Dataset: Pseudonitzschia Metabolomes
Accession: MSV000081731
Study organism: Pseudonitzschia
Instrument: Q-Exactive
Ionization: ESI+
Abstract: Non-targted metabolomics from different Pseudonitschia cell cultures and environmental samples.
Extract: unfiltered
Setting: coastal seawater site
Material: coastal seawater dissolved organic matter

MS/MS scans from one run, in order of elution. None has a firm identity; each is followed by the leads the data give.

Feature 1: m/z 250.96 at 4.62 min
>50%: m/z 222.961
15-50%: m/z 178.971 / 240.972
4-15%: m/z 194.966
Likely inorganic or metal-containing ion.

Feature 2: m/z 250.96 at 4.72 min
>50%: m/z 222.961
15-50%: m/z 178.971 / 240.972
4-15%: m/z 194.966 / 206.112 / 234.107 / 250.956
Likely inorganic or metal-containing ion.

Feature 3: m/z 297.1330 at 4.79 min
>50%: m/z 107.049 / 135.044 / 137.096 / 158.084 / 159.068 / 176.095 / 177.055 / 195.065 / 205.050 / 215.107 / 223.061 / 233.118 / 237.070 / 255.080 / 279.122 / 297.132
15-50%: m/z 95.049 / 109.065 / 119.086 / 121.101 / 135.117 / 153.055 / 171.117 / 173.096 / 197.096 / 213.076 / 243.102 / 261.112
Fragments with one fitting formula: 153.055 C8H9O3+, 137.096 C9H13O+, 135.117 C10H15+, 121.101 C9H13+, 119.086 C9H11+, 109.065 C7H9O+, 107.049 C7H7O+, 95.049 C6H7O+.

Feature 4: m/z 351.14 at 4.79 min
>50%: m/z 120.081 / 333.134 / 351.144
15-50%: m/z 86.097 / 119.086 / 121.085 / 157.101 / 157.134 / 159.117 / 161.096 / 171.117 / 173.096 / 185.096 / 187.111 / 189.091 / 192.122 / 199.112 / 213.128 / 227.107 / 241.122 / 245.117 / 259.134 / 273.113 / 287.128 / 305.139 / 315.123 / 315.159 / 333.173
Fragments with one fitting formula: 171.117 C13H15+, 159.117 C12H15+, 157.134 C8H17N2O+, 157.101 C12H13+, 120.081 C8H10N+, 119.086 C9H11+, 86.097 C5H12N+. Possible markers: 120.081 (phenylalanine immonium), 86.097 (leucine or isoleucine immonium).

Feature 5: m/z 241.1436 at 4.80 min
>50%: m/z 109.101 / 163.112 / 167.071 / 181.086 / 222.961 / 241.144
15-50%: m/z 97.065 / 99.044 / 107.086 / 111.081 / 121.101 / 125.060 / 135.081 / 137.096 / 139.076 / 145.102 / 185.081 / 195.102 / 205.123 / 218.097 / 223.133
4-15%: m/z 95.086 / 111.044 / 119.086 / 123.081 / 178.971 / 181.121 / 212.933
Fragments with one fitting formula: 163.112 C11H15O+, 137.096 C9H13O+, 135.081 C9H11O+, 125.060 C7H9O2+, 123.081 C8H11O+, 121.101 C9H13+, 119.086 C9H11+, 111.081 C7H11O+, 111.044 C6H7O2+, 109.101 C8H13+, 107.086 C8H11+, 99.044 C5H7O2+, 97.065 C6H9O+, 95.086 C7H11+.

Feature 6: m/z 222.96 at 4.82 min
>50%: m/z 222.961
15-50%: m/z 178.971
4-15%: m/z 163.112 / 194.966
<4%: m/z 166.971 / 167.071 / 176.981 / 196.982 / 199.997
Likely inorganic or metal-containing ion.

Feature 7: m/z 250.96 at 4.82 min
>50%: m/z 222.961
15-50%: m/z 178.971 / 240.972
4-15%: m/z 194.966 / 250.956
Likely inorganic or metal-containing ion.

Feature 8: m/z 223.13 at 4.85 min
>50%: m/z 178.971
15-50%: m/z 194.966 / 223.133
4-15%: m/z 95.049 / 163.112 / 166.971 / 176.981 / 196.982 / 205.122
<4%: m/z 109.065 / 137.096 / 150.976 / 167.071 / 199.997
Unassigned.

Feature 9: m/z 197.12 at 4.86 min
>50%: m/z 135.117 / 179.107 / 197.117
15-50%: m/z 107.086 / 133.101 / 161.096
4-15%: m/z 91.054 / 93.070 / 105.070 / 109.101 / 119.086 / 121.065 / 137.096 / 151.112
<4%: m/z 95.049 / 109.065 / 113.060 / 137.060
Unknown.

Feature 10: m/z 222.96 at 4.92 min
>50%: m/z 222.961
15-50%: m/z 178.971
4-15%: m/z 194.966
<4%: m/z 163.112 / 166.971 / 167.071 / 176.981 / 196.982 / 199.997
Likely inorganic or metal-containing ion.

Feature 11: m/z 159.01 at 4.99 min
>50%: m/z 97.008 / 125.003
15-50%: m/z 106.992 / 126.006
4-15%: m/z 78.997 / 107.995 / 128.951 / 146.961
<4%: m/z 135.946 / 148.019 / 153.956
Likely calcium adduct ion: CaC6H5N3+.

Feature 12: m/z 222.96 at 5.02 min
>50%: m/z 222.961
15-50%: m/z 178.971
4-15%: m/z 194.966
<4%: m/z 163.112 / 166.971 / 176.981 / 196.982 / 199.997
Likely inorganic or metal-containing ion.

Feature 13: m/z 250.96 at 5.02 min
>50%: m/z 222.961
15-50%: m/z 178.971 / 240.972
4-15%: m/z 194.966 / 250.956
Likely inorganic or metal-containing ion.

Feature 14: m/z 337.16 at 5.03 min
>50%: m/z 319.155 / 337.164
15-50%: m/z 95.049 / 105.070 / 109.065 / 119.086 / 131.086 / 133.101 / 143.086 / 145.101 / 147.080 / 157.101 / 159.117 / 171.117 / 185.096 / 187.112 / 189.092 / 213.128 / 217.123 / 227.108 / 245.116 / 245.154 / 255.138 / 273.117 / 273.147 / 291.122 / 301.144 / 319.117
Likely calcium adduct ion: CaC13H31NO4S+.

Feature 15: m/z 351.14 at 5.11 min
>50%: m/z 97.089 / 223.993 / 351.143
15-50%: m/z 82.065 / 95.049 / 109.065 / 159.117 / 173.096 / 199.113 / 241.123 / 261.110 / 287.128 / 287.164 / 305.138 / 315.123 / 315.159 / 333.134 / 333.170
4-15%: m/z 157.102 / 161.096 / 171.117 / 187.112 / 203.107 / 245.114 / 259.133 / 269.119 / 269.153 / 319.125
Fragments with one fitting formula: 171.117 C13H15+, 159.117 C12H15+, 157.102 C12H13+, 109.065 C7H9O+, 95.049 C6H7O+, 82.065 C5H8N+.

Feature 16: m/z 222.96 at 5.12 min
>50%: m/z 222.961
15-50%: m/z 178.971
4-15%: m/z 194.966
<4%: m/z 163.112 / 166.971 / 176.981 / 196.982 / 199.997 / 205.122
Likely inorganic or metal-containing ion.

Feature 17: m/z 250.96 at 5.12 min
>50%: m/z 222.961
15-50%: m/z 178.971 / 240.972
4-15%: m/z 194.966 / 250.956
Likely inorganic or metal-containing ion.

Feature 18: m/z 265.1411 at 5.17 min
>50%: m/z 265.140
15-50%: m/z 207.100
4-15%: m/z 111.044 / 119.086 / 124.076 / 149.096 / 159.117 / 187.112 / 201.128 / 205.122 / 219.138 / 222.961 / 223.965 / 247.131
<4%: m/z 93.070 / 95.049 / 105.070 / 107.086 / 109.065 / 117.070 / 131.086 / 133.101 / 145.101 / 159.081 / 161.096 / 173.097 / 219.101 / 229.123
Fragments with one fitting formula: 111.044 C6H7O2+, 109.065 C7H9O+, 107.086 C8H11+, 95.049 C6H7O+, 93.070 C7H9+.

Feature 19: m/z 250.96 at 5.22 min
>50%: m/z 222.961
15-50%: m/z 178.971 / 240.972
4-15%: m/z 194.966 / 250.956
Likely inorganic or metal-containing ion.
